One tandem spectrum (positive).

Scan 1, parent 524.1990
**vs above 50% of base peak** 235.1082 [C12H15N2O3+]
**s 20-50%** 120.0812 [C8H10N+], 84.0809 [C5H10N+], 227.0662 [C9H11N2O5+]
**m 5-20%** 244.0930 [C9H14N3O5+], 263.1030 [C13H15N2O4+], 70.0654 [C4H8N+], 84.0445 [C4H6NO+], 129.1025 [C6H13N2O+], 102.0550 [C4H8NO2+], 217.0992, 110.0718 [C5H8N3+], 133.0611 [C4H9N2O3+], 175.0875 [C10H11N2O+], 262.1031 [C9H16N3O6+], 209.0566 [C9H9N2O4+], 181.0608 [C8H9N2O3+]
**w below 5%** 237.1233 [C12H17N2O3+], 82.9972, 153.0250
ID: Ion formula probably C22H30N5O10+. Retention time: 0.6 min.
Structure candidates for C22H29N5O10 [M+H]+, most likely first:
  Asp-Phe-Asp-Gln, NC(=O)CCC(NC(=O)C(CC(=O)O)NC(=O)C(Cc1ccccc1)NC(=O)C(N)CC(=O)O)C(=O)O (0.18)
  other (0.82)

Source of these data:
Species: Mus musculus
Acquired on: Q Exactive
Method: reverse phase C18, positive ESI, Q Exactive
Extract: methanol-water (1:1)
Title: ABX 3D Mouse Plates 1-16
Repository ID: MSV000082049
